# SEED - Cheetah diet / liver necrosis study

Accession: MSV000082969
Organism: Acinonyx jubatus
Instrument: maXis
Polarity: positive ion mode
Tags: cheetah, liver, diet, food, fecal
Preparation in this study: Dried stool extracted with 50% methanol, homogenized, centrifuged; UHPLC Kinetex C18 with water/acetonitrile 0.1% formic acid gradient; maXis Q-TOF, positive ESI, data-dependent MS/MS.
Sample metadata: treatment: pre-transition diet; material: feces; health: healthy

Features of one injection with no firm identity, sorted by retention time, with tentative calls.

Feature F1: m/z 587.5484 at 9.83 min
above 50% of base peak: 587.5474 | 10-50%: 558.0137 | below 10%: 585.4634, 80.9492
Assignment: Ion formula C36H72N2NaO2+; adduct and structure open. Another ion of the same compound would help confirm this.

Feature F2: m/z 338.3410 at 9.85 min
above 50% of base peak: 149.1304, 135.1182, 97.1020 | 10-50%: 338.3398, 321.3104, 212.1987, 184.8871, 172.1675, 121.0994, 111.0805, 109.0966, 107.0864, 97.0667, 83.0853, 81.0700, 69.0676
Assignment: Ion formula C22H44NO+; adduct and structure open. A better scan would help confirm this.

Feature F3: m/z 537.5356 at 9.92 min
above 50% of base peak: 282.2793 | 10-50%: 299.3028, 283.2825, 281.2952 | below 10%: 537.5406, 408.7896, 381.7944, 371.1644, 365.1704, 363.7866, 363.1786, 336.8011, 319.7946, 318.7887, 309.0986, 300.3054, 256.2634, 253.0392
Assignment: [M+H]+ of C34H68N2O2; a weak lead is N-[2-(hexadecanoylamino)ethyl]hexadecanamide, CCCCCCCCCCCCCCCC(=O)NCCNC(=O)CCCCCCCCCCCCCCC or something close to it. A better scan would help confirm this.
Candidates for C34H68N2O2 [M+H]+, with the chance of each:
  N-[2-(hexadecanoylamino)ethyl]hexadecanamide, CCCCCCCCCCCCCCCC(=O)NCCNC(=O)CCCCCCCCCCCCCCC (56%)
  2-hexyl-N-[2-(2-hexyldecanoylamino)ethyl]decanamide, CCCCCCCCC(CCCCCC)C(=O)NCCNC(=O)C(CCCCCC)CCCCCCCC (3%)
  other (41%)

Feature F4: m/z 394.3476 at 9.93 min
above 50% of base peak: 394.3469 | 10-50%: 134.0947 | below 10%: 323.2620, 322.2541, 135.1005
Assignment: Ion formula C28H44N+; adduct and structure open. A better scan would help confirm this.

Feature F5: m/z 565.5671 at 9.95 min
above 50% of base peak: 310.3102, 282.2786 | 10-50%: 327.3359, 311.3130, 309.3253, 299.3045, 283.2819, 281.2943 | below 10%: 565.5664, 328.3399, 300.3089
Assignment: Peaks explained: 310.3102 C20H40NO+, 299.3045 C18H39N2O+, 282.2786 C18H36NO+. Likely N-[2-(hexadecanoylamino)ethyl]octadecanamide, CCCCCCCCCCCCCCCCCC(=O)NCCNC(=O)CCCCCCCCCCCCCCC or a close isomer (C36H72N2O2, [M+H]+). Class: Fatty Acyls.
Candidates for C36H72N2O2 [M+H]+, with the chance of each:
  N-[2-(hexadecanoylamino)ethyl]octadecanamide, CCCCCCCCCCCCCCCCCC(=O)NCCNC(=O)CCCCCCCCCCCCCCC (73%)
  other (27%)

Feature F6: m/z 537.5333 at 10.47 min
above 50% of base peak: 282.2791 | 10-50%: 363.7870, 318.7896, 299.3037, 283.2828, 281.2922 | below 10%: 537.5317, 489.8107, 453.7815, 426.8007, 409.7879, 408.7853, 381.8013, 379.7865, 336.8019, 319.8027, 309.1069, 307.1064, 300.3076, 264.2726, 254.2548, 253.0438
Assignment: Fragment formulas: 299.3037 C18H39N2O+, 282.2791 C18H36NO+. [M+H]+ of C34H68N2O2; a weak lead is N-[2-(hexadecanoylamino)ethyl]hexadecanamide, CCCCCCCCCCCCCCCC(=O)NCCNC(=O)CCCCCCCCCCCCCCC or something close to it.
Candidates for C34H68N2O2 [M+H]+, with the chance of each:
  N-[2-(hexadecanoylamino)ethyl]hexadecanamide, CCCCCCCCCCCCCCCC(=O)NCCNC(=O)CCCCCCCCCCCCCCC (64%)
  other (36%)

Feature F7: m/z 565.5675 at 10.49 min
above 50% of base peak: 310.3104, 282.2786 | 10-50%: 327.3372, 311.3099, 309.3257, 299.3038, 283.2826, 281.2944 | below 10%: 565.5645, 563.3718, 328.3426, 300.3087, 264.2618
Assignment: Fragment formulas: 327.3372 C20H43N2O+, 310.3104 C20H40NO+, 309.3257 C20H41N2+, 299.3038 C18H39N2O+, 282.2786 C18H36NO+, 281.2944 C18H37N2+. Likely N-[2-(hexadecanoylamino)ethyl]octadecanamide, CCCCCCCCCCCCCCCCCC(=O)NCCNC(=O)CCCCCCCCCCCCCCC or a close isomer (C36H72N2O2, [M+H]+).
Candidates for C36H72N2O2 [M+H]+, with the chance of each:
  N-[2-(hexadecanoylamino)ethyl]octadecanamide, CCCCCCCCCCCCCCCCCC(=O)NCCNC(=O)CCCCCCCCCCCCCCC (73%)
  other (27%)

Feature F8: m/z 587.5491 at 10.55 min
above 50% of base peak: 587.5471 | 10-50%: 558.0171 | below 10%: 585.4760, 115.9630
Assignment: Reads as inorganic or metal-containing ion. A better scan would help confirm this.

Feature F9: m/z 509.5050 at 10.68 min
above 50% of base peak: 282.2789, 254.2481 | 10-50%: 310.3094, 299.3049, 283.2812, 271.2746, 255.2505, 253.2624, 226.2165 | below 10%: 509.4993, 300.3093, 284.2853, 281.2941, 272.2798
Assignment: Peaks explained: 310.3094 C20H40NO+, 282.2789 C18H36NO+, 254.2481 C16H32NO+. [M+H]+ of C32H64N2O2; a weak lead is N-[2-(tetradecanoylamino)ethyl]hexadecanamide, CCCCCCCCCCCCCCCC(=O)NCCNC(=O)CCCCCCCCCCCCC or something close to it. Class: Fatty Acyls.
Candidates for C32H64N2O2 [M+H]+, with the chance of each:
  N-[2-(tetradecanoylamino)ethyl]hexadecanamide, CCCCCCCCCCCCCCCC(=O)NCCNC(=O)CCCCCCCCCCCCC (50%)
  other (50%)

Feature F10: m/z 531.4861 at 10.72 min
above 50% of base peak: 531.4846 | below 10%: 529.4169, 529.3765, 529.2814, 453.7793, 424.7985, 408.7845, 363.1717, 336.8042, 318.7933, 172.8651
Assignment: Ion formula C32H64N2NaO2+; adduct and structure open. Another ion of the same compound would help confirm this.

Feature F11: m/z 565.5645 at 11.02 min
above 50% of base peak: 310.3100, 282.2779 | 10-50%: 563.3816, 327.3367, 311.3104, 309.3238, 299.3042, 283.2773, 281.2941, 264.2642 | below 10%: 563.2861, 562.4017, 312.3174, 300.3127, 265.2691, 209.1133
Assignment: Assigned ions: 310.3100 C20H40NO+, 299.3042 C18H39N2O+, 282.2779 C18H36NO+. Likely N-[2-(hexadecanoylamino)ethyl]octadecanamide, CCCCCCCCCCCCCCCCCC(=O)NCCNC(=O)CCCCCCCCCCCCCCC or a close isomer (C36H72N2O2, [M+H]+). Class: Fatty Acyls.
Candidates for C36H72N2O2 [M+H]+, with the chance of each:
  N-[2-(hexadecanoylamino)ethyl]octadecanamide, CCCCCCCCCCCCCCCCCC(=O)NCCNC(=O)CCCCCCCCCCCCCCC (73%)
  other (27%)

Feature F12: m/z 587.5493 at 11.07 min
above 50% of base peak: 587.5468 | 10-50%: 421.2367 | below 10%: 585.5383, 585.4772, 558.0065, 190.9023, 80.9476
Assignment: Reads as inorganic or metal-containing ion. A better scan would help confirm this.

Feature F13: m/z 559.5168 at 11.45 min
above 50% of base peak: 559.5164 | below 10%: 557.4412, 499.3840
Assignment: Ion formula C34H68N2NaO2+; adduct and structure open. Another ion of the same compound would help confirm this.

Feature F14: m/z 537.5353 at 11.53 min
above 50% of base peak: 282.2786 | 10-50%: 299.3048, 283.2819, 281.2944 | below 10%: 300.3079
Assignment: Assigned ions: 299.3048 C18H39N2O+, 282.2786 C18H36NO+, 281.2944 C18H37N2+. [M+H]+ of C34H68N2O2; a weak lead is N-[2-(hexadecanoylamino)ethyl]hexadecanamide, CCCCCCCCCCCCCCCC(=O)NCCNC(=O)CCCCCCCCCCCCCCC or something close to it.
Candidates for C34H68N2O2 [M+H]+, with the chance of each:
  N-[2-(hexadecanoylamino)ethyl]hexadecanamide, CCCCCCCCCCCCCCCC(=O)NCCNC(=O)CCCCCCCCCCCCCCC (68%)
  other (32%)

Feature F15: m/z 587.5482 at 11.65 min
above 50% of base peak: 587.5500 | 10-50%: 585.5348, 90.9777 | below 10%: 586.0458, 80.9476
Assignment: Reads as inorganic or metal-containing ion. A better scan would help confirm this.
